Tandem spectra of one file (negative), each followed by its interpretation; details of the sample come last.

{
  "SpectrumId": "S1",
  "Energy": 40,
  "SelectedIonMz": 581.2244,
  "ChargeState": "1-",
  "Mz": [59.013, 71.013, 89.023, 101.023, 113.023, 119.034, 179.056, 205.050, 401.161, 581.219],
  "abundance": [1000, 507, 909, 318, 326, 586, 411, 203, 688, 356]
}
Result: Best ion formula, uncertain: C28H37O13-. This ion alone may not settle the call. Confidence 0.83. Eluted at 329 s.
Annotated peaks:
- 581.219: C28H37O13- (precursor)
- 205.050: C11H9O4-
- 179.056: C6H11O6-
- 119.034: C4H7O4-
- 113.023: C5H5O3-
- 101.023: C4H5O3-
- 89.023: C3H5O3-
- 71.013: C3H3O2-
- 59.013: C2H3O2-

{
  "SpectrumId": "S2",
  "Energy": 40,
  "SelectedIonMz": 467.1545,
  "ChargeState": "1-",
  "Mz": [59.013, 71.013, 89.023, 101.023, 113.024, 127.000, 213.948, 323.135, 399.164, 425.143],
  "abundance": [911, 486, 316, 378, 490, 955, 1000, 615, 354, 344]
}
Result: Best ion formula, uncertain: C20H28NaO11-. This ion alone may not settle the call. Confidence 0.78. The spectrum may be mixed. Eluted at 329 s.
Annotated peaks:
- 425.143: C20H25O10- loss of H3NaO
- 399.164: C19H27O9- loss of CHNaO2
- 127.000: C3H4NaO4-
- 113.024: C5H5O3-
- 101.023: C4H5O3-
- 89.023: C3H5O3-
- 71.013: C3H3O2-
- 59.013: C2H3O2-

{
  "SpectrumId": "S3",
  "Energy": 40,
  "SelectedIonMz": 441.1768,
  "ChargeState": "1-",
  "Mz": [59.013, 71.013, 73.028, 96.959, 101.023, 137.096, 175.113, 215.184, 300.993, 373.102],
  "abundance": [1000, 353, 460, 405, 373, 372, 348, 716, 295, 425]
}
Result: Unassigned. The spectrum may be mixed. Eluted at 329 s.

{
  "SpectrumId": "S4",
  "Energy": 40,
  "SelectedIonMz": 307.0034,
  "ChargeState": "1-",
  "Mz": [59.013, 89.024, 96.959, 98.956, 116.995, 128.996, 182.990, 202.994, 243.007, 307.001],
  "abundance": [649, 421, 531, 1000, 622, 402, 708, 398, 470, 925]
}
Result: Unassigned. The spectrum may be mixed. Eluted at 330 s.

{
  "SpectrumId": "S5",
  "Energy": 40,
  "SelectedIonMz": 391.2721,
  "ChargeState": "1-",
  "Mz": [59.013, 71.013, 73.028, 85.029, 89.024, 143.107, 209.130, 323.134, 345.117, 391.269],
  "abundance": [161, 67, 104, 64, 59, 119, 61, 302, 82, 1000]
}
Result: No confident match or formula. The spectrum may be mixed. Eluted at 330 s.

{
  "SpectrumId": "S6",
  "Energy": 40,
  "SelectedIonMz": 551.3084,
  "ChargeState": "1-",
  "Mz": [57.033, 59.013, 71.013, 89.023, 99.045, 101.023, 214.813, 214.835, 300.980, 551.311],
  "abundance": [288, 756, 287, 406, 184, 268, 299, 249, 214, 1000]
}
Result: Unknown. Eluted at 330 s.

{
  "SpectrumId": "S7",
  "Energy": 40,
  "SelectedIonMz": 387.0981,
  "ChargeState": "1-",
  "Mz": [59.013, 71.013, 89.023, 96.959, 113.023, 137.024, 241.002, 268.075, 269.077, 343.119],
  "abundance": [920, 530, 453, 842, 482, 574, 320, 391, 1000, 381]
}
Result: Formula candidates: C14H19N4O7S-, score 0.29. The spectrum may be mixed. Eluted at 330 s.

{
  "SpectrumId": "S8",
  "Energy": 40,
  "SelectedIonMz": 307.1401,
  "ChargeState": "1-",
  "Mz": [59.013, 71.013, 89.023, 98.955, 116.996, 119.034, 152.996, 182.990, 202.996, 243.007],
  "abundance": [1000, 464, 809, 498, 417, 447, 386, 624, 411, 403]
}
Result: Composition C13H23O8-; not identified further. Much of the strong signal is not assigned to this ion. The spectrum may be mixed. Eluted at 331 s.

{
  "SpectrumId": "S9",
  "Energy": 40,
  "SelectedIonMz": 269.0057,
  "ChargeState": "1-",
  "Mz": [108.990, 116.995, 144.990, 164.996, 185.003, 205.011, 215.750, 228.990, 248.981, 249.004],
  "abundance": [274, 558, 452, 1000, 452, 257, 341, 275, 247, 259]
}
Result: Best ion formula, uncertain: C7H4F7O3-. Confidence 0.89. The spectrum may be mixed. Eluted at 331 s.
Annotated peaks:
- 185.003: C3H3F6O2- loss of C4HFO
- 116.995: C5F3-
- 108.990: C3F3O-

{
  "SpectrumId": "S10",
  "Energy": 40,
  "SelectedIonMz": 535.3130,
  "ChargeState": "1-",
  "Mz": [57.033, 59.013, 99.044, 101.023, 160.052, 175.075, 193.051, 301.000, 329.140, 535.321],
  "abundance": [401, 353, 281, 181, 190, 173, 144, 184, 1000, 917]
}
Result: No annotation. The spectrum may be mixed. Eluted at 331 s.

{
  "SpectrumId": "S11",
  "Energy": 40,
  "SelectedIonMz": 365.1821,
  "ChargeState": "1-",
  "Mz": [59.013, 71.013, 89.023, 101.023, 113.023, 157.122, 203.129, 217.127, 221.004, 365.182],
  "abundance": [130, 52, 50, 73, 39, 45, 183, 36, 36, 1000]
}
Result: Neutral losses: C6H10O5 to 203.129. Eluted at 332 s.

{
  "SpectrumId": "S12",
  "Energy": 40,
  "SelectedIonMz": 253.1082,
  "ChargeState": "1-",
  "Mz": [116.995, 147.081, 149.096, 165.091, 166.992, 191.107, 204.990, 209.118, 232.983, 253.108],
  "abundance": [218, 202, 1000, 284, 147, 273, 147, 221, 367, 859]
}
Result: Unknown. Eluted at 332 s.

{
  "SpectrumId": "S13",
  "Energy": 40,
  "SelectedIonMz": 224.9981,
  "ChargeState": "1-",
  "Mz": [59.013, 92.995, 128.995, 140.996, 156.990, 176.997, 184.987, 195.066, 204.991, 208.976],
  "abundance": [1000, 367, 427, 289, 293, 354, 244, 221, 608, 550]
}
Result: Neutral losses: HF to 204.991. The spectrum may be mixed. Eluted at 332 s.

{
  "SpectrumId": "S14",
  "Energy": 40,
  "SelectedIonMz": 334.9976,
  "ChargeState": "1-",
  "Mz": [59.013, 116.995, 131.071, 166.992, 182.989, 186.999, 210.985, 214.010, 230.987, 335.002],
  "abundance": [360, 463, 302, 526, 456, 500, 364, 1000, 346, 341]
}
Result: No annotation. The spectrum may be mixed. Eluted at 332 s.

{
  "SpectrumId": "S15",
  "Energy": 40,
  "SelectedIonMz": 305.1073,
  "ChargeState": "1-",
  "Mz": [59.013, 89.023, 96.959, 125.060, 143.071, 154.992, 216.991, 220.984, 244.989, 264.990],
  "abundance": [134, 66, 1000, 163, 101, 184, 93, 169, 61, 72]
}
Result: Formula candidates: C13H21O6S-, score 0.14. The spectrum may be mixed. Eluted at 333 s.

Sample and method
Sample origin: Triticum aestivum
Acquired on: Thermo Q Exactive HF-X Orbitrap
Sample: strain: Zhoumai 22; material: grain; extract: 80% methanol; method: negative polarity, C18; cultivar: ZM22; sample source: wheat grains
Study: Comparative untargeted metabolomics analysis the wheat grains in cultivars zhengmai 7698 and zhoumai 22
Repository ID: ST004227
